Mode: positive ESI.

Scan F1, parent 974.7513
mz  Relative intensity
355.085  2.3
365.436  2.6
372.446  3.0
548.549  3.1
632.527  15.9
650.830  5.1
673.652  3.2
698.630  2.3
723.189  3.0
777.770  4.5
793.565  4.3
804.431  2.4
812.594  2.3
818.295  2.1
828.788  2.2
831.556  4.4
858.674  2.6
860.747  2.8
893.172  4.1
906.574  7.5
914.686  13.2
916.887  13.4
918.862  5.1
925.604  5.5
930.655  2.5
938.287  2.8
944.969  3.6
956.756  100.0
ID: Ion formula probably C54H104NO13+. This scan alone may not settle the call. Some main peaks are unassigned, so the spectrum may be mixed. Retention 24.2 min.

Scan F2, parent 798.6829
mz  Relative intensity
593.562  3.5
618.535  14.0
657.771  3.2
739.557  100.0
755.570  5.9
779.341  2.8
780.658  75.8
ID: Ion formula probably C47H92NO8+. Some main peaks are unassigned, so the spectrum may be mixed. Retention 24.2 min.

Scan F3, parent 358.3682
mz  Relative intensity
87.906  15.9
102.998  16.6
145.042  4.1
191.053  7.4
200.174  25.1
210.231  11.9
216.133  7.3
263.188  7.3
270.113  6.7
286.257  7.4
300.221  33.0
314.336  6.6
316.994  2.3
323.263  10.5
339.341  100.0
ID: Ion formula probably C22H48NO2+. Retention 24.3 min.

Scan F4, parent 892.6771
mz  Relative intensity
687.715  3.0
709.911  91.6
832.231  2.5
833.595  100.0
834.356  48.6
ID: Ion formula C50H96NNaO8P+; adduct and structure open. This scan alone may not settle the call. Some main peaks are unassigned, so the spectrum may be mixed. Retention 24.3 min.

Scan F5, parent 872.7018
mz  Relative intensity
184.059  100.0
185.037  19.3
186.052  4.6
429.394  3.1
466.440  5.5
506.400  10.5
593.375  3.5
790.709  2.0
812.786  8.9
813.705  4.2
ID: Ion formula probably C50H97NO8P+. What was isolated is the M+2 isotope of that ion. Retention 24.3 min.

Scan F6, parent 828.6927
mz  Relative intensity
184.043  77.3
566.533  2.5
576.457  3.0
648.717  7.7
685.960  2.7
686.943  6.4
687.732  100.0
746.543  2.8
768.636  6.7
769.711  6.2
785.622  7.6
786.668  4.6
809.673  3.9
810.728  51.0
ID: Ion formula probably C48H94NO9+. This scan alone may not settle the call. Some main peaks are unassigned, so the spectrum may be mixed. Retention 24.3 min.

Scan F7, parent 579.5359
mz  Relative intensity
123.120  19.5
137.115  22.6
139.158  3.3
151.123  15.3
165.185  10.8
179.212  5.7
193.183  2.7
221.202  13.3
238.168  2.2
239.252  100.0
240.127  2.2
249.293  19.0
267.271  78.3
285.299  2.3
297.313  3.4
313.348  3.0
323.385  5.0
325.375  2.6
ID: Ion formula C37H71O4+; adduct and structure open. This scan alone may not settle the call. Some main peaks are unassigned, so the spectrum may be mixed. Retention 24.3 min.

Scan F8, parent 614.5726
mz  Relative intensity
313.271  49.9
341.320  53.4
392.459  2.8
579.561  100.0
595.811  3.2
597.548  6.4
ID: Ion formula probably C37H76NO5+. This scan alone may not settle the call. Retention 24.4 min.

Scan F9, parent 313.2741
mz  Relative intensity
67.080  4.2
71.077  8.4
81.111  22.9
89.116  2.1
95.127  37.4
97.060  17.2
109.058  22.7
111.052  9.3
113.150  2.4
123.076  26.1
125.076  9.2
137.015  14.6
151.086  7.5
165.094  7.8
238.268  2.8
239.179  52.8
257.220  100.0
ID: Ion formula C19H37O3+; adduct and structure open. This scan alone may not settle the call. Some main peaks are unassigned, so the spectrum may be mixed. Retention 24.4 min.

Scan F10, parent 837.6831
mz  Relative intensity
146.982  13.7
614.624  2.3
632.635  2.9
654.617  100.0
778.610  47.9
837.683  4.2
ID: Probably SM 42:1;O2, C47H95N2O6P, as [M+Na]+. (p = 0.83). Retention 24.4 min.
Fragment ions: m/z 146.982 C2H5NaO4P+; m/z 778.610 C44H86NNaO6P+; m/z 837.683 C47H95N2NaO6P+ (precursor)

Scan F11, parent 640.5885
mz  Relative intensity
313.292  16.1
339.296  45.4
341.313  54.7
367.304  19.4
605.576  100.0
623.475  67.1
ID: Ion formula C39H78NO5+; adduct and structure open. Some main peaks are unassigned, so the spectrum may be mixed. Retention 24.4 min.

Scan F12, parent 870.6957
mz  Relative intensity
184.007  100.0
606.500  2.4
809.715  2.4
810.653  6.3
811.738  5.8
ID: Ion formula C50H97NO8P+; adduct and structure open. Class: Glycerophospholipids. This scan alone may not settle the call. (p = 0.91). Retention 24.4 min.

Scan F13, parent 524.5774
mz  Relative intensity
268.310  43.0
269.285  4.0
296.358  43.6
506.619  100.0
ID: Ion formula probably C35H74NO+. This scan alone may not settle the call. Retention 24.5 min.

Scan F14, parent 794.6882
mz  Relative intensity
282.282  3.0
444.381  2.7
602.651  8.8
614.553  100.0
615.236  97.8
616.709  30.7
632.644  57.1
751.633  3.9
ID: Ion formula C48H92NO7+; adduct and structure open. This scan alone may not settle the call. Retention 24.6 min.

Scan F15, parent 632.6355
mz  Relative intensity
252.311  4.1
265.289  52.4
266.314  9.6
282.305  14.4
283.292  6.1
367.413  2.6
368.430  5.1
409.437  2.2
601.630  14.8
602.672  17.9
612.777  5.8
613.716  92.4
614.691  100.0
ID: Ion formula C42H82NO2+; adduct and structure open. This scan alone may not settle the call. Some main peaks are unassigned, so the spectrum may be mixed. Retention 24.6 min.

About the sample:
Source: Homo sapiens
MS platform: LTQ Orbitrap Velos
Sample: material: cells; treatment: viral protein NSP10 plasmid; strain: HEK293T; time: 48 h
Study: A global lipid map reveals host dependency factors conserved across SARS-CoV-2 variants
